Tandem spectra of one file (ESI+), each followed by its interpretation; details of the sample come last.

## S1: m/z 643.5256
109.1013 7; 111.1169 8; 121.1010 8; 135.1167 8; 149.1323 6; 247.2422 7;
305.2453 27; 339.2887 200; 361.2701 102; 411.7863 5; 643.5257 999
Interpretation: Not annotated. RT = 9.4 min

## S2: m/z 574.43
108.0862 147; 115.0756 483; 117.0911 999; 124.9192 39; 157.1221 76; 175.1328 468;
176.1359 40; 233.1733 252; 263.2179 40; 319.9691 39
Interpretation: Small ions: 157.1221 C9H17O2+, 117.0911 C6H13O2+, 115.0756 C6H11O2+. RT = 9.5 min

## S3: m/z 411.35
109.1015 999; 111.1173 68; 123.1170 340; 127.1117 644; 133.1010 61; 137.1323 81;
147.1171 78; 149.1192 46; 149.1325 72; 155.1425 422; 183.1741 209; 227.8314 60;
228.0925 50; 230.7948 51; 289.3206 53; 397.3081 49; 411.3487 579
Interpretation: Small ions: 149.1325 C11H17+, 147.1171 C11H15+, 137.1323 C10H17+, 133.1010 C10H13+, 127.1117 C8H15O+, 123.1170 C9H15+, 111.1173 C8H15+, 109.1015 C8H13+. RT = 9.5 min

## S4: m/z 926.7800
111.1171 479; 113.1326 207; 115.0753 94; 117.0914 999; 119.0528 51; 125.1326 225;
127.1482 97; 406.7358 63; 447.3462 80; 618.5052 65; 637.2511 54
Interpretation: Small ions: 127.1482 C9H19+, 125.1326 C9H17+, 117.0914 C6H13O2+, 115.0753 C6H11O2+, 113.1326 C8H17+, 111.1171 C8H15+. RT = 9.6 min

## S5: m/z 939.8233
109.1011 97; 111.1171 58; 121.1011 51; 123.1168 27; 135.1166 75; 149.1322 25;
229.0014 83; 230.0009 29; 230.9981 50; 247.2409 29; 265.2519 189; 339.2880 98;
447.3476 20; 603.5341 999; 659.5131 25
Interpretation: Small ions: 135.1166 C10H15+, 111.1171 C8H15+, 109.1011 C8H13+. RT = 9.6 min

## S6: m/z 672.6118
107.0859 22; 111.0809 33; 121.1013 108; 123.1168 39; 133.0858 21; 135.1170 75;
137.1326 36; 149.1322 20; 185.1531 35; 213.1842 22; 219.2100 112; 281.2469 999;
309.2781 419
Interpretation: Small ions: 135.1170 C10H15+. RT = 9.7 min

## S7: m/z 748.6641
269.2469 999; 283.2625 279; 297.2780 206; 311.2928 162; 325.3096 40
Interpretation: No confident match or formula. RT = 9.7 min

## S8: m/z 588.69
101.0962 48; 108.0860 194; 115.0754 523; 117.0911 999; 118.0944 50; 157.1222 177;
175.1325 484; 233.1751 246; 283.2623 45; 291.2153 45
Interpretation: Small ions: 157.1222 C9H17O2+, 117.0911 C6H13O2+, 115.0754 C6H11O2+. RT = 9.7 min

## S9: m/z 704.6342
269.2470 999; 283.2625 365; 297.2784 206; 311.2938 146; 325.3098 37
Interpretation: Unknown. RT = 9.8 min

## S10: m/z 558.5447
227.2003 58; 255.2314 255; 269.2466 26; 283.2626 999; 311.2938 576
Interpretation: Not annotated. RT = 9.8 min

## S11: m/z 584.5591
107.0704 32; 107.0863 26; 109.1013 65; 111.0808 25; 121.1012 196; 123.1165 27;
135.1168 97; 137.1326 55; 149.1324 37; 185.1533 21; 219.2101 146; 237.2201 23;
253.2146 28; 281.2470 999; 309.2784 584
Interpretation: Small ions: 137.1326 C10H17+, 135.1168 C10H15+, 109.1013 C8H13+. RT = 9.9 min

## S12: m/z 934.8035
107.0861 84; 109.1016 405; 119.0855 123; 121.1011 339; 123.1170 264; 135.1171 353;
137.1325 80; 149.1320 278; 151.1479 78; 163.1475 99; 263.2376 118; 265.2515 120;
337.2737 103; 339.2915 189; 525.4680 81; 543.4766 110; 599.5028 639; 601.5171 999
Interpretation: Small ions: 163.1475 C12H19+, 151.1479 C11H19+, 149.1320 C11H17+, 137.1325 C10H17+, 135.1171 C10H15+, 123.1170 C9H15+, 119.0855 C9H11+, 109.1016 C8H13+, 107.0861 C8H11+. RT = 10.2 min

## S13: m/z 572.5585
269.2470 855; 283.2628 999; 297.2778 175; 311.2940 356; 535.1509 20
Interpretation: Unassigned. RT = 10.2 min

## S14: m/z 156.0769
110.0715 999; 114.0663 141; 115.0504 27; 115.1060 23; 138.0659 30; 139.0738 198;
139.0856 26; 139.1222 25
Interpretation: Small ions: 114.0663 C4H8N3O+. RT = 10.2 min

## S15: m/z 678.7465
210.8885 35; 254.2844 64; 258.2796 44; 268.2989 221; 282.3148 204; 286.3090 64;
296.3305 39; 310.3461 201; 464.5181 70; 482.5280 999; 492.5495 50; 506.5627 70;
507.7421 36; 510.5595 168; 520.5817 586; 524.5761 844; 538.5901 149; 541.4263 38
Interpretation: Unassigned. RT = 10.3 min

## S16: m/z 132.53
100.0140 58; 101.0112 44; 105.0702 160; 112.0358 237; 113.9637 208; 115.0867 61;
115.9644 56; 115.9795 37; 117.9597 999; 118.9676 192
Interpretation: Not annotated. RT = 10.5 min

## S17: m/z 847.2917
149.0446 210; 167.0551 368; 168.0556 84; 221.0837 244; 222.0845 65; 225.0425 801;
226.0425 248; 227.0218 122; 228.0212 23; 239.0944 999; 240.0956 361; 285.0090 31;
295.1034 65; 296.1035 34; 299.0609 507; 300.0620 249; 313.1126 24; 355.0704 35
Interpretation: Reads as siloxane background ion. (p = 0.95). RT = 10.9 min

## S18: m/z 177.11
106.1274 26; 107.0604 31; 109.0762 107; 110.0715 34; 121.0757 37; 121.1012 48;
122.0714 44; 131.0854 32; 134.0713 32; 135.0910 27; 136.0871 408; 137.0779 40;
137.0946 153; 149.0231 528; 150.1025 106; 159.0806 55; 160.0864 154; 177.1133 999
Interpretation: Small ions: 109.0762 C6H9N2+. RT = 11.3 min

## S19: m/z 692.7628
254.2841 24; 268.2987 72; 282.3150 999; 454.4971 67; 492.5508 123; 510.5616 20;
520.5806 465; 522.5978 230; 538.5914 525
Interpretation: Reads as inorganic or metal-containing ion. (p = 0.80). RT = 11.3 min

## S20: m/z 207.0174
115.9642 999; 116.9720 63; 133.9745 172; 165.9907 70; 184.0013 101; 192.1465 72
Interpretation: Reads as inorganic or metal-containing ion. (p = 0.80). RT = 11.3 min

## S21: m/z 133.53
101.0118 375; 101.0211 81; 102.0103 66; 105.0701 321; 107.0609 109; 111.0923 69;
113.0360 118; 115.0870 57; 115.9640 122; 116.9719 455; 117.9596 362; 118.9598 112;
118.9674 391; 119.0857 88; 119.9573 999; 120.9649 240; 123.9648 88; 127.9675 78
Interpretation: Reads as inorganic or metal-containing ion. (p = 0.80). RT = 11.4 min

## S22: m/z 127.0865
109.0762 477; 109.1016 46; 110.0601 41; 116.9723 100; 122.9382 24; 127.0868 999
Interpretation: Small ions: 110.0601 C6H8NO+, 109.0762 C6H9N2+. RT = 11.5 min

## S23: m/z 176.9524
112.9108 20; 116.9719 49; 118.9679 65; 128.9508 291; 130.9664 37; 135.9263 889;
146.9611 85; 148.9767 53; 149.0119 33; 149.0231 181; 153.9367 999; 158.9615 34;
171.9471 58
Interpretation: Reads as inorganic or metal-containing ion. (p = 0.80). RT = 11.6 min

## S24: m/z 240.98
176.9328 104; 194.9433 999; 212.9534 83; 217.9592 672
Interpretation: Reads as inorganic or metal-containing ion. (p = 0.80). RT = 12.0 min

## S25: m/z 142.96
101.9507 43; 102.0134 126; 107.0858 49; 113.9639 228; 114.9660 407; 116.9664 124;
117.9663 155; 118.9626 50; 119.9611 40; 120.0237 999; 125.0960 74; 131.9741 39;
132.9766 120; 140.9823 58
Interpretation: Reads as inorganic or metal-containing ion. (p = 0.80). RT = 12.0 min

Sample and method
The study covers: Homo sapiens, Felis catus
Instrument: qExactive
Study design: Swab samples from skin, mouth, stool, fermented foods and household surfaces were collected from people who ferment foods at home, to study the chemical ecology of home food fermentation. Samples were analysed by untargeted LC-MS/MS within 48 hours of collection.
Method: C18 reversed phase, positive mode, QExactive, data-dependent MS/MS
Extract: 70% methanol swab extract
Study: Fermentation Festival Samples GNPS
Accession: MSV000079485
